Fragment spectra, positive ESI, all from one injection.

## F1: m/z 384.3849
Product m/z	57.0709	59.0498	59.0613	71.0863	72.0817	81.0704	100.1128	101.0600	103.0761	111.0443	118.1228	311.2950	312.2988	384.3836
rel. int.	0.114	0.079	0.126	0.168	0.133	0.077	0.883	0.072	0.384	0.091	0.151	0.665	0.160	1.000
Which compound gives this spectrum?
Tentatively Diethylaminoethyl stearate, CCCCCCCCCCCCCCCCCC(=O)OCCN(CC)CC or a related isomer (C24H49NO2, [M+H]+). (p = 0.59). Retention 5.7 min.
Peak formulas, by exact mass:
- 384.3836 C24H50NO2+ precursor
- 311.2950 C20H39O2+
- 118.1228 C6H16NO+
- 103.0761 C5H11O2+
- 101.0600 C5H9O2+
- 100.1128 C6H14N+
- 81.0704 C6H9+
- 72.0817 C4H10N+
- 71.0863 C5H11+
- 59.0498 C3H7O+
- 57.0709 C4H9+
Candidates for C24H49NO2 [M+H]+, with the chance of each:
- Diethylaminoethyl stearate, CCCCCCCCCCCCCCCCCC(=O)OCCN(CC)CC, p=59%
- not listed, p=41%

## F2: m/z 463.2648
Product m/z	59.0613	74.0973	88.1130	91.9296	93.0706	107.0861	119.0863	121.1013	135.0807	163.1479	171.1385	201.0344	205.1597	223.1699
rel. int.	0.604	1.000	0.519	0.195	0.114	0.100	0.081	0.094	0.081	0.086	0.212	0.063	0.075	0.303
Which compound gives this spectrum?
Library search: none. Tentative formulas, best first: C21H39N2O9+, score 0.15. Fragments with one fitting formula: 119.0863 C9H11+, 107.0861 C8H11+, 93.0706 C7H9+, 88.1130 C5H14N+, 74.0973 C4H12N+, 59.0613 C2H7N2+. Retention 5.7 min.

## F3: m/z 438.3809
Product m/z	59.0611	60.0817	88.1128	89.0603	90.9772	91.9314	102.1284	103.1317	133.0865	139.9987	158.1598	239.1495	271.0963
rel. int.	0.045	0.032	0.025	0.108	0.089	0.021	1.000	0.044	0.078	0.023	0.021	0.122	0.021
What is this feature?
Tentative composition C23H52NO6+. (p = 0.76). Retention 5.7 min.
Peak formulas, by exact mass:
- 239.1495 C10H23O6+

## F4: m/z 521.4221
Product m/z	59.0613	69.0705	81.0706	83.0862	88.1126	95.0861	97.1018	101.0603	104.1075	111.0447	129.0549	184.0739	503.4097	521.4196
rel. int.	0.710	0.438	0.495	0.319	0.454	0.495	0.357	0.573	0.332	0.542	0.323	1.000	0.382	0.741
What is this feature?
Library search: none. Formula: undetermined. Fragments with one fitting formula: 104.1075 C5H14NO+, 97.1018 C7H13+, 95.0861 C7H11+, 88.1126 C5H14N+, 83.0862 C6H11+, 81.0706 C6H9+, 69.0705 C5H9+, 59.0613 C2H7N2+. Commonly read as 104.1075 (choline), though other structures fit. Retention 5.7 min.

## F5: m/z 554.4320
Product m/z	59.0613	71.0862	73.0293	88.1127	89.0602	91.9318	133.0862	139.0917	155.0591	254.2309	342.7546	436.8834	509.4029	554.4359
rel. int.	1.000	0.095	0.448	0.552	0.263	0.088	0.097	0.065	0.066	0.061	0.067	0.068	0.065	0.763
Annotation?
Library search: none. Tentative formulas, best first: C34H56N3O3+, score 0.19. Fragments with one fitting formula: 89.0602 C4H9O2+, 88.1127 C5H14N+, 73.0293 C3H5O2+, 71.0862 C5H11+, 59.0613 C2H7N2+. Commonly read as 89.0602 (polyethylene glycol unit), though other structures fit. Retention 5.7 min.

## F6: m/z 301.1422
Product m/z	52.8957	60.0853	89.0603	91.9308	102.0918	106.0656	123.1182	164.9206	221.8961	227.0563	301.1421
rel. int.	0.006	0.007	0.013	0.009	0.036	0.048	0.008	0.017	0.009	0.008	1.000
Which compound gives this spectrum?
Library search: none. Formula: undetermined. Fragments with one fitting formula: 123.1182 C9H15+, 106.0656 C7H8N+, 89.0603 C4H9O2+. Commonly read as 89.0603 (polyethylene glycol unit), though other structures fit. Retention 5.8 min.

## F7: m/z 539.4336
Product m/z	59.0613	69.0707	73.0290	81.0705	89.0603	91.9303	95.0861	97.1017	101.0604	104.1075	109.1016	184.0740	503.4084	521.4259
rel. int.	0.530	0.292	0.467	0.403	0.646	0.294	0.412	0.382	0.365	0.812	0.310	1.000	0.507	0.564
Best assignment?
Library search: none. Formula: undetermined. Losses from the precursor: H2O to 521.4259. Fragments with one fitting formula: 109.1016 C8H13+, 104.1075 C5H14NO+, 97.1017 C7H13+, 95.0861 C7H11+, 89.0603 C4H9O2+, 81.0705 C6H9+, 73.0290 C3H5O2+, 69.0707 C5H9+, 59.0613 C2H7N2+. Commonly read as 104.1075 (choline), 89.0603 (polyethylene glycol unit), though other structures fit. Retention 5.8 min.

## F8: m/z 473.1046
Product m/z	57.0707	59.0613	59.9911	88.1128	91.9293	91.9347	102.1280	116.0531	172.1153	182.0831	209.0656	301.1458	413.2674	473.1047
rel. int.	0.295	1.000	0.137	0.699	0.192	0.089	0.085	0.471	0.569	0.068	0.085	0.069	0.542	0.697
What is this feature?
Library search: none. Formula: undetermined. Fragments with one fitting formula: 102.1280 C6H16N+, 88.1128 C5H14N+, 59.0613 C2H7N2+, 57.0707 C4H9+. Retention 5.8 min.

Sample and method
Sample origin: Homo sapiens
Acquired on: Q-Exactive
Preparation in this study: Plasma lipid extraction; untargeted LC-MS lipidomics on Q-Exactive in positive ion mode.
Method: positive mode LC-MS, Q-Exactive
Clinical group: normal control
Material: plasma
Study: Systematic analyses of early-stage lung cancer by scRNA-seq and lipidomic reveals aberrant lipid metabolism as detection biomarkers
